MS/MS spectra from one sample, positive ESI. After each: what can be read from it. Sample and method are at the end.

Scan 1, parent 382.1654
95.086:34[C7H11+] 107.086:16[C8H11+] 109.102:41[C8H13+] 119.086:29[C9H11+] 121.102:17[C9H13+] 122.028:18 123.117:33[C9H15+] 125.097:62[C8H13O+] 130.050:35[C5H8NO3+] 133.102:21[C10H13+] 135.117:39[C10H15+] 147.117:20[C11H15+] 149.133:25[C11H17+] 161.133:37[C12H17+] 203.180:100 211.112:22[C15H15O+] 221.190:30 265.123:16[C18H17O2+]
Annotation?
Tentative composition C22H24NO5+. This ion alone may not settle the call. (p = 0.82). RT 7.1 min.

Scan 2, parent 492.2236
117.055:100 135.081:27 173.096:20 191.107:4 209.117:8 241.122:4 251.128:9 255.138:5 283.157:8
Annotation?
Low-mass fragments fit 135.081 C9H11O+, 117.055 C5H9O3+. No formula scored well. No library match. RT 7.2 min.

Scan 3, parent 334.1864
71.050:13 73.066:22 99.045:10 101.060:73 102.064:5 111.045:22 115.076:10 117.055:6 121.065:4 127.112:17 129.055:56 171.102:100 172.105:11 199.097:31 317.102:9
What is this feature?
Tentative formulas, best first: C15H28NO7+ 0.51. Under C15H28NO7+: fragments: 199.097 C10H15O4+, 171.102 C9H15O3+, 129.055 C6H9O3+, 127.112 C8H15O+, 121.065 C8H9O+, 117.055 C5H9O3+, 115.076 C6H11O2+, 111.045 C6H7O2+, 101.060 C5H9O2+, 99.045 C5H7O2+, 73.066 C4H9O+, 71.050 C4H7O+. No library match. RT 7.2 min.

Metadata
Species: Fusarium fujikuroi
Acquired on: Q Exactive
Run details: medium: low-nitrogen ICI medium (6 mM NH4NO3); treatment: conditioned medium of R. solanacearum ΔrmyA mutant (no ralsolamycin); material: culture extract
Title: Fusarium
Keywords: Co-Culture 10% ICI 100% ICI
